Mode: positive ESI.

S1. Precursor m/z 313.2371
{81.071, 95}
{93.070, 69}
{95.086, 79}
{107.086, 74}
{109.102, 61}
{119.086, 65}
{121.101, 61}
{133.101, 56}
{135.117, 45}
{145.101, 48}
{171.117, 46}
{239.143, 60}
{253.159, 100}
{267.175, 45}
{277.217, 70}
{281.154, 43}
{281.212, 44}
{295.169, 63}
Best ion formula, uncertain: C18H33O4+. It comes off at 615 s.
Peak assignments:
- m/z 81.071 C6H9+
- m/z 93.070 C7H9+
- m/z 95.086 C7H11+
- m/z 107.086 C8H11+
- m/z 109.102 C8H13+
- m/z 119.086 C9H11+
- m/z 121.101 C9H13+
- m/z 133.101 C10H13+
- m/z 135.117 C10H15+
- m/z 171.117 C13H15+
- m/z 277.217 C18H29O2+ (2 H2O lost)
- m/z 281.212 C17H29O3+ (CH4O lost)

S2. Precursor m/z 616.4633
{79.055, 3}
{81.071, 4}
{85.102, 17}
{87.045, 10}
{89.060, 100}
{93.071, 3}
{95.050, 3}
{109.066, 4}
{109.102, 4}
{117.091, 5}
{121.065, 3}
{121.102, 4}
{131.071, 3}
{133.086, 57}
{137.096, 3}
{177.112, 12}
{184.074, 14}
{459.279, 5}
Tentatively CCCCCCCCCCOCCOCCOCCOCCOCCOCCOCCOCCOCCOCCO or a related isomer (C30H62O11, [M+NH4]+). It comes off at 616 s.
Peak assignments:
- m/z 81.071 C6H9+
- m/z 85.102 C6H13+
- m/z 87.045 C4H7O2+
- m/z 89.060 C4H9O2+
- m/z 109.102 C8H13+
- m/z 117.091 C6H13O2+
- m/z 133.086 C6H13O3+
- m/z 177.112 C8H17O4+
- m/z 184.074 C9H12O4+•
Chance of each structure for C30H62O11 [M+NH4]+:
- 35% CCCCCCCCCCOCCOCCOCCOCCOCCOCCOCCOCCOCCOCCO
- 65% other

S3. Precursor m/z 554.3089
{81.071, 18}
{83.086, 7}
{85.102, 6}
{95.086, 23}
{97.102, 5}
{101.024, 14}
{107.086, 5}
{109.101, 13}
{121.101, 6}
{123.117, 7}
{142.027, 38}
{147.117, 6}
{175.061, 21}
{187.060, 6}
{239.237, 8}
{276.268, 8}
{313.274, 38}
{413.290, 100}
Probably PE 20:1;O2, C25H48NO10P, as [M+H]+. It comes off at 616 s.
Peak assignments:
- m/z 81.071 C6H9+
- m/z 83.086 C6H11+
- m/z 85.102 C6H13+
- m/z 95.086 C7H11+
- m/z 97.102 C7H13+
- m/z 101.024 C4H5O3+
- m/z 107.086 C8H11+
- m/z 109.101 C8H13+
- m/z 121.101 C9H13+
- m/z 123.117 C9H15+
- m/z 142.027 C2H9NO4P+
- m/z 147.117 C11H15+
- m/z 175.061 C7H11O5+
- m/z 187.060 C8H11O5+
- m/z 239.237 C16H31O+
- m/z 313.274 C19H37O3+
- m/z 413.290 C23H41O6+

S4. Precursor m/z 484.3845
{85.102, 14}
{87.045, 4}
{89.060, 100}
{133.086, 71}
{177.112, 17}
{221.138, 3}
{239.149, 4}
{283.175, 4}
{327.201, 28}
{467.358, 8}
Tentatively CCCCCCCCCCOCCOCCOCCOCCOCCOCCOCCO or a related isomer (C24H50O8, [M+NH4]+). It comes off at 618 s.
Peak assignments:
- m/z 85.102 C6H13+
- m/z 89.060 C4H9O2+
- m/z 133.086 C6H13O3+
- m/z 177.112 C8H17O4+
- m/z 283.175 C12H27O7+
- m/z 467.358 C24H51O8+ (NH3 lost)
Chance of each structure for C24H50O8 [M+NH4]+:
- 65% CCCCCCCCCCOCCOCCOCCOCCOCCOCCOCCO
- 35% other

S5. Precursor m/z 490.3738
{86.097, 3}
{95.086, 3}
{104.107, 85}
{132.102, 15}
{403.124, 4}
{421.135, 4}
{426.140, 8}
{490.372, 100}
By mass alone: 132.102 C6H14NO2+, 104.107 C5H14NO+. Possible markers: 104.107 (choline). Candidate ion formulas, none certain: C26H52NO7+ (70% of fragment height). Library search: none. It comes off at 619 s.

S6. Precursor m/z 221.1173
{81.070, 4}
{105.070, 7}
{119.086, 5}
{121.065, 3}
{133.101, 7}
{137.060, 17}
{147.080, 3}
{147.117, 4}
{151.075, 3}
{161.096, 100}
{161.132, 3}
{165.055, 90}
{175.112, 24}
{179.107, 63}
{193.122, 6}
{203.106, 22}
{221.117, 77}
C13H17O3+; most likely C13H16O3 as [M+H]+. No structure assigned. It comes off at 621 s.
Peak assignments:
- m/z 105.070 C8H9+
- m/z 119.086 C9H11+
- m/z 133.101 C10H13+ (C3H4O3 lost)
- m/z 137.060 C8H9O2+ (C5H8O lost)
- m/z 147.117 C11H15+ (C2H2O3 lost)
- m/z 161.096 C11H13O+ (C2H4O2 lost)
- m/z 165.055 C9H9O3+ (C4H8 lost)
- m/z 175.112 C12H15O+ (CH2O2 lost)
- m/z 179.107 C11H15O2+ (C2H2O lost)
- m/z 221.117 precursor
Chance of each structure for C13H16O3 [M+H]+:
- 29% CC(=O)C=CC12OC1(C)C=CC(=O)C2(C)C
- 5% 7-tert-butyl-1-oxaspiro[4.5]deca-6,9-diene-2,8-dione, CC(C)(C)C1=CC2(C=CC1=O)CCC(=O)O2
- 66% other

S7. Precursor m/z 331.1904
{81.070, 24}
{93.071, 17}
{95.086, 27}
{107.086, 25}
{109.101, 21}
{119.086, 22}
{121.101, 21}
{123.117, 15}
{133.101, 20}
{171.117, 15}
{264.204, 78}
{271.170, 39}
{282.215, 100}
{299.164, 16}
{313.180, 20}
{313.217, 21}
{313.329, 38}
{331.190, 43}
The ion is C20H27O4+. It comes off at 623 s.
Peak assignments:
- m/z 81.070 C6H9+
- m/z 93.071 C7H9+
- m/z 95.086 C7H11+
- m/z 107.086 C8H11+
- m/z 109.101 C8H13+
- m/z 119.086 C9H11+
- m/z 121.101 C9H13+
- m/z 123.117 C9H15+
- m/z 133.101 C10H13+
- m/z 171.117 C13H15+
- m/z 271.170 C18H23O2+ (C2H4O2 lost)
- m/z 313.180 C20H25O3+ (H2O lost)
- m/z 331.190 precursor

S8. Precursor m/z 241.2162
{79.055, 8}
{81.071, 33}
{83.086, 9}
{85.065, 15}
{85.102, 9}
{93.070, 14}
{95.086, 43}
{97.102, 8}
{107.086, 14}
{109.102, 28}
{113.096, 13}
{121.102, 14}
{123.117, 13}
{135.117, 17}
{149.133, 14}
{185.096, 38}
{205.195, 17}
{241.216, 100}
C15H29O2+; most likely C15H28O2 as [M+H]+. No structure assigned. It comes off at 623 s.
Peak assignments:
- m/z 79.055 C6H7+
- m/z 81.071 C6H9+
- m/z 83.086 C6H11+
- m/z 85.065 C5H9O+
- m/z 85.102 C6H13+
- m/z 93.070 C7H9+
- m/z 95.086 C7H11+
- m/z 97.102 C7H13+
- m/z 107.086 C8H11+
- m/z 109.102 C8H13+
- m/z 113.096 C7H13O+
- m/z 121.102 C9H13+
- m/z 123.117 C9H15+
- m/z 205.195 C15H25+ (2 H2O lost)
- m/z 241.216 precursor

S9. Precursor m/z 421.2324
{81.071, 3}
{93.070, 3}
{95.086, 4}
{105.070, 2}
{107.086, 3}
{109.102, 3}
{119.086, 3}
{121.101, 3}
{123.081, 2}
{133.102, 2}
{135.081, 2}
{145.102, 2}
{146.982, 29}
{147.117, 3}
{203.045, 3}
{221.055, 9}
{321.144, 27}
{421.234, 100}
[M+Na]+ of C18H39O7P, probably Tri(butoxyethyl)phosphate, CCCCOCCOP(=O)(OCCOCCCC)OCCOCCCC. Likely class: Organic phosphoric acids and derivatives. It comes off at 625 s.
Peak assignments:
- m/z 81.071 C6H9+
- m/z 93.070 C7H9+
- m/z 95.086 C7H11+
- m/z 105.070 C8H9+
- m/z 107.086 C8H11+
- m/z 109.102 C8H13+
- m/z 119.086 C9H11+
- m/z 121.101 C9H13+
- m/z 123.081 C8H11O+
- m/z 133.102 C10H13+
- m/z 135.081 C9H11O+
- m/z 146.982 C2H5NaO4P+
- m/z 147.117 C11H15+
- m/z 203.045 C6H13NaO4P+
- m/z 221.055 C6H15NaO5P+
- m/z 421.234 precursor
Chance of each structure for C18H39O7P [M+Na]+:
- 77% Tri(butoxyethyl)phosphate, CCCCOCCOP(=O)(OCCOCCCC)OCCOCCCC
- 6% tris[2-(2-methylpropoxy)ethyl] phosphate, CC(C)COCCOP(=O)(OCCOCC(C)C)OCCOCC(C)C
- 17% other

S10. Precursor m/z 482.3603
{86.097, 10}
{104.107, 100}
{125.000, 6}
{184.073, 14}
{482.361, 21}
Probably LPC O-16:0, C24H52NO6P, as [M+H]+. It comes off at 626 s.
Peak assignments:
- m/z 86.097 C5H12N+
- m/z 104.107 C5H14NO+
- m/z 125.000 C2H6O4P+
- m/z 184.073 C5H15NO4P+
- m/z 482.361 precursor

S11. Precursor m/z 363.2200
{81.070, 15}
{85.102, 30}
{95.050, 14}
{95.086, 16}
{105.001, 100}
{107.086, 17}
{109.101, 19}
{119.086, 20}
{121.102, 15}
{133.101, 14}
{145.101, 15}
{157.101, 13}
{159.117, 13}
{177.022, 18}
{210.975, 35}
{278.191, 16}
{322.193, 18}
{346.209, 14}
By mass alone: 159.117 C12H15+, 133.101 C10H13+, 121.102 C9H13+, 119.086 C9H11+, 109.101 C8H13+, 107.086 C8H11+, 95.086 C7H11+, 95.050 C6H7O+, 85.102 C6H13+, 81.070 C6H9+. Formula: undetermined. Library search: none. It comes off at 626 s.

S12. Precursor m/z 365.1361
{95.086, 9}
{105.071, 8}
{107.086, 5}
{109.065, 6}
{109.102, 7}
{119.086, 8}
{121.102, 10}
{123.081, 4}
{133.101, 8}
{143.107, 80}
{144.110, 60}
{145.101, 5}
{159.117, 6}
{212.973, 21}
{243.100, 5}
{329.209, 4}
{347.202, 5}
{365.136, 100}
C20H22NaO5+; most likely C20H22O5 as [M+Na]+. No structure assigned. It comes off at 626 s.
Peak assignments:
- m/z 95.086 C7H11+
- m/z 105.071 C8H9+
- m/z 107.086 C8H11+
- m/z 109.065 C7H9O+
- m/z 109.102 C8H13+
- m/z 119.086 C9H11+
- m/z 121.102 C9H13+
- m/z 123.081 C8H11O+
- m/z 133.101 C10H13+
- m/z 143.107 C8H15O2+
- m/z 159.117 C12H15+
- m/z 243.100 C13H16NaO3+
- m/z 365.136 precursor

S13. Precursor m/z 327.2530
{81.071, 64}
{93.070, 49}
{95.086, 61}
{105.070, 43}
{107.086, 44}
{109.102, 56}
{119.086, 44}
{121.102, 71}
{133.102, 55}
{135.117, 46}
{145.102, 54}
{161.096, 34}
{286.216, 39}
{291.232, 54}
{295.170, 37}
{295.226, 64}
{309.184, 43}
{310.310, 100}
Best ion formula, uncertain: C19H35O4+. It comes off at 628 s.
Peak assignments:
- m/z 81.071 C6H9+
- m/z 93.070 C7H9+
- m/z 95.086 C7H11+
- m/z 105.070 C8H9+
- m/z 107.086 C8H11+
- m/z 109.102 C8H13+
- m/z 119.086 C9H11+
- m/z 121.102 C9H13+
- m/z 133.102 C10H13+
- m/z 135.117 C10H15+
- m/z 161.096 C11H13O+
- m/z 291.232 C19H31O2+ (2 H2O lost)

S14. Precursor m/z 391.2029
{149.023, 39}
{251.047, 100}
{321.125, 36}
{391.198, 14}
C22H32O4P+; most likely C22H31O4P as [M+H]+. No structure assigned. Likely class: Organic phosphoric acids and derivatives. It comes off at 629 s.
Peak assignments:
- m/z 251.047 C12H12O4P+
- m/z 321.125 C17H22O4P+ (C5H10 lost)
Chance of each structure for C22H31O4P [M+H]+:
- 11% bis[4-(2-methylbutan-2-yl)phenyl] hydrogen phosphate, CCC(C)(C)c1ccc(OP(=O)(O)Oc2ccc(C(C)(C)CC)cc2)cc1
- 89% other

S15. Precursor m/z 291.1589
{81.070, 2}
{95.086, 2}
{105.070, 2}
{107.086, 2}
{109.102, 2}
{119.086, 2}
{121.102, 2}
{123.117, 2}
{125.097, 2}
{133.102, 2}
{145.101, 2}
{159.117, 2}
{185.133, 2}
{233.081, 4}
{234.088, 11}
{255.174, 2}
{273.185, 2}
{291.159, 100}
C17H23O4+; most likely C17H22O4 as [M+H]+. No structure assigned. It comes off at 630 s.
Peak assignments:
- m/z 81.070 C6H9+
- m/z 95.086 C7H11+
- m/z 105.070 C8H9+
- m/z 107.086 C8H11+
- m/z 109.102 C8H13+
- m/z 119.086 C9H11+
- m/z 121.102 C9H13+
- m/z 123.117 C9H15+
- m/z 125.097 C8H13O+
- m/z 133.102 C10H13+
- m/z 159.117 C12H15+
- m/z 185.133 C14H17+
- m/z 291.159 precursor

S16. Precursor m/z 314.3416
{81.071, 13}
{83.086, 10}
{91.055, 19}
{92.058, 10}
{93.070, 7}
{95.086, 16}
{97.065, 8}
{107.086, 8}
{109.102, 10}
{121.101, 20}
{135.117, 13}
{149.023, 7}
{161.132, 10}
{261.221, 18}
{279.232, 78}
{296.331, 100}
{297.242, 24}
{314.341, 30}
The ion is C20H44NO+. It comes off at 630 s.

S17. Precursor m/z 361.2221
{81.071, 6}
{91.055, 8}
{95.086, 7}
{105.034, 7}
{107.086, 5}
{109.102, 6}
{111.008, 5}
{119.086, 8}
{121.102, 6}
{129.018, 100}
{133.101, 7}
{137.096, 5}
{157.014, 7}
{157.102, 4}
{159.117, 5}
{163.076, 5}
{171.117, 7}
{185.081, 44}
Tentatively Tributyl citrate, CCCCOC(=O)CC(O)(CC(=O)OCCCC)C(=O)OCCCC or a related isomer (C18H32O7, [M+H]+). It comes off at 631 s.
Peak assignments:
- m/z 81.071 C6H9+
- m/z 91.055 C7H7+
- m/z 95.086 C7H11+
- m/z 105.034 C7H5O+
- m/z 107.086 C8H11+
- m/z 109.102 C8H13+
- m/z 111.008 C5H3O3+
- m/z 119.086 C9H11+
- m/z 121.102 C9H13+
- m/z 129.018 C5H5O4+
- m/z 133.101 C10H13+
- m/z 137.096 C9H13O+
- m/z 157.014 C6H5O5+
- m/z 159.117 C12H15+
- m/z 163.076 C10H11O2+
- m/z 171.117 C13H15+
- m/z 185.081 C9H13O4+

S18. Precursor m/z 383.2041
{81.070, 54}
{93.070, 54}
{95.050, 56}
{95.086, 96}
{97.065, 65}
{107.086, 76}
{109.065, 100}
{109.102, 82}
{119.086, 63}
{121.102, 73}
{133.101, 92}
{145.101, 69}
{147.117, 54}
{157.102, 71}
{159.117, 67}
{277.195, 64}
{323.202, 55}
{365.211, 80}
Tentatively Tributyl citrate, CCCCOC(=O)CC(O)(CC(=O)OCCCC)C(=O)OCCCC or a related isomer (C18H32O7, [M+Na]+). Another ion of the same compound would help confirm this. It comes off at 631 s.
Peak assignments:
- m/z 81.070 C6H9+
- m/z 93.070 C7H9+
- m/z 95.050 C6H7O+
- m/z 95.086 C7H11+
- m/z 97.065 C6H9O+
- m/z 107.086 C8H11+
- m/z 109.065 C7H9O+
- m/z 109.102 C8H13+
- m/z 119.086 C9H11+
- m/z 121.102 C9H13+
- m/z 133.101 C10H13+
- m/z 147.117 C11H15+
- m/z 159.117 C12H15+

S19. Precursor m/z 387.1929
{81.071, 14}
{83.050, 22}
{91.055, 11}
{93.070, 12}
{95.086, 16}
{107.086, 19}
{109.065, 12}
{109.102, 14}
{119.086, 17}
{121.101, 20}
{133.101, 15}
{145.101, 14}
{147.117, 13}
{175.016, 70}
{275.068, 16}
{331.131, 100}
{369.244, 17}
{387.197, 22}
Losses from the precursor: C4H8 to 331.131. By mass alone: 147.117 C11H15+, 133.101 C10H13+, 121.101 C9H13+, 119.086 C9H11+, 109.102 C8H13+, 109.065 C7H9O+, 107.086 C8H11+, 95.086 C7H11+, 93.070 C7H9+, 91.055 C7H7+, 83.050 C5H7O+, 81.071 C6H9+. Candidate ion formulas, none certain: C24H28NaO3+ (87% of fragment height). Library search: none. It comes off at 632 s.

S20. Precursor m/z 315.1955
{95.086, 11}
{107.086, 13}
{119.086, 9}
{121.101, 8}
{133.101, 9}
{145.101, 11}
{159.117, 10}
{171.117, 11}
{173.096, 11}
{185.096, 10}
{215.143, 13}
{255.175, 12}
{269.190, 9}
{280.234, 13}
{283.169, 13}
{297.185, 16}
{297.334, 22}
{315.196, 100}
The ion is C20H27O3+. It comes off at 633 s.
Peak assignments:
- m/z 95.086 C7H11+
- m/z 107.086 C8H11+
- m/z 119.086 C9H11+
- m/z 121.101 C9H13+
- m/z 133.101 C10H13+
- m/z 159.117 C12H15+
- m/z 171.117 C13H15+
- m/z 185.096 C13H13O+
- m/z 215.143 C15H19O+
- m/z 255.175 C18H23O+ (C2H4O2 lost)
- m/z 269.190 C19H25O+ (CH2O2 lost)
- m/z 283.169 C19H23O2+ (CH4O lost)
- m/z 315.196 precursor

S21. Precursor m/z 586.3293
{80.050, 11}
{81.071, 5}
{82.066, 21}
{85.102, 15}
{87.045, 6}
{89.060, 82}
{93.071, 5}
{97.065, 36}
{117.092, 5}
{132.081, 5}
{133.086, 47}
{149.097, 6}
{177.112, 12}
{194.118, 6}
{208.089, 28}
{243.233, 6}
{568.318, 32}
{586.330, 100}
By mass alone: 149.097 C10H13O+, 133.086 C6H13O3+, 132.081 C9H10N+, 117.092 C6H13O2+, 97.065 C6H9O+, 93.071 C7H9+, 89.060 C4H9O2+, 87.045 C4H7O2+, 85.102 C6H13+, 82.066 C5H8N+, 81.071 C6H9+, 80.050 C5H6N+. Possible markers: 133.086 (polyethylene glycol unit), 89.060 (polyethylene glycol unit). Formula: undetermined. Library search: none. It comes off at 634 s.

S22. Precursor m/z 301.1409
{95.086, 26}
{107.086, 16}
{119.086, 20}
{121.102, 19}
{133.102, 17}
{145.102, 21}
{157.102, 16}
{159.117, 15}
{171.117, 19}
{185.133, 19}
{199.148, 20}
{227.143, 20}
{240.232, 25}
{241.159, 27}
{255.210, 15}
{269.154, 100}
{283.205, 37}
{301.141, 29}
C16H22NaO4+; most likely C16H22O4 as [M+Na]+. No structure assigned. It comes off at 634 s.
Peak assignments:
- m/z 95.086 C7H11+
- m/z 107.086 C8H11+
- m/z 119.086 C9H11+
- m/z 121.102 C9H13+
- m/z 133.102 C10H13+
- m/z 159.117 C12H15+
- m/z 171.117 C13H15+
- m/z 185.133 C14H17+
- m/z 227.143 C16H19O+ (H3NaO3 lost)
- m/z 301.141 precursor

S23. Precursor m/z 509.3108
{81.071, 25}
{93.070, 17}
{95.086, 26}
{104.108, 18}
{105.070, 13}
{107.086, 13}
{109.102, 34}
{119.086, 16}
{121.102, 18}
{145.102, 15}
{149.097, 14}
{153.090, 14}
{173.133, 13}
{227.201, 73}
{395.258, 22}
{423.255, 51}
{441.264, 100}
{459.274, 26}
C28H45O8+; most likely C28H44O8 as [M+H]+. No structure assigned. It comes off at 635 s.
Peak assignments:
- m/z 81.071 C6H9+
- m/z 93.070 C7H9+
- m/z 95.086 C7H11+
- m/z 105.070 C8H9+
- m/z 107.086 C8H11+
- m/z 109.102 C8H13+
- m/z 119.086 C9H11+
- m/z 121.102 C9H13+
- m/z 149.097 C10H13O+
- m/z 173.133 C13H17+
- m/z 227.201 C14H27O2+
- m/z 395.258 C26H35O3+
- m/z 423.255 C27H35O4+ (CH10O4 lost)
- m/z 441.264 C27H37O5+ (CH8O3 lost)

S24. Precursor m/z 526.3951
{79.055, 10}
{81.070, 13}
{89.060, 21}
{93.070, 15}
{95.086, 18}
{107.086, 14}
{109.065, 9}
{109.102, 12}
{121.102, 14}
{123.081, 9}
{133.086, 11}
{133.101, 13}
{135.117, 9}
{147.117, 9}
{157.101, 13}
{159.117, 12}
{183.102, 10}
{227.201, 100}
Best ion formula, uncertain: C26H56NO9+. It comes off at 637 s.
Peak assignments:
- m/z 79.055 C6H7+
- m/z 81.070 C6H9+
- m/z 89.060 C4H9O2+
- m/z 93.070 C7H9+
- m/z 95.086 C7H11+
- m/z 107.086 C8H11+
- m/z 109.065 C7H9O+
- m/z 109.102 C8H13+
- m/z 121.102 C9H13+
- m/z 123.081 C8H11O+
- m/z 133.086 C6H13O3+
- m/z 133.101 C10H13+
- m/z 135.117 C10H15+
- m/z 147.117 C11H15+
- m/z 159.117 C12H15+
- m/z 183.102 C10H15O3+
- m/z 227.201 C14H27O2+
Chance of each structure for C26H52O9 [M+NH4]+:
- 14% CCCCCCCCCCCC(=O)OCCOCCOCCOCCOCCOCCOCCO
- 86% other

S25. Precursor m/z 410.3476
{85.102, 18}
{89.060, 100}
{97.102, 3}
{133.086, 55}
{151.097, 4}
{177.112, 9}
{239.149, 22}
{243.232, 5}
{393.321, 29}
Tentatively 2-[2-[2-[2-(2-undecoxyethoxy)ethoxy]ethoxy]ethoxy]ethanol, CCCCCCCCCCCOCCOCCOCCOCCOCCO or a related isomer (C21H44O6, [M+NH4]+). It comes off at 637 s.
Peak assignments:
- m/z 85.102 C6H13+
- m/z 151.097 C6H15O4+
- m/z 239.149 C10H23O6+
- m/z 393.321 C21H45O6+ (NH3 lost)
Chance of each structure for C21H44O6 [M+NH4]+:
- 66% 2-[2-[2-[2-(2-undecoxyethoxy)ethoxy]ethoxy]ethoxy]ethanol, CCCCCCCCCCCOCCOCCOCCOCCOCCO
- 5% CC(C)CCCCCCCCOCCOCCOCCOCCOCCO
- 29% other

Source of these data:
Source given for the study: environmental samples
Mass spectrometer: Q Exactive
Preparation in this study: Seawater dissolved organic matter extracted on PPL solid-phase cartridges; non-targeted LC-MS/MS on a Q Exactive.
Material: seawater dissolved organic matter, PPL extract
Extract: PPL solid-phase extraction
Setting: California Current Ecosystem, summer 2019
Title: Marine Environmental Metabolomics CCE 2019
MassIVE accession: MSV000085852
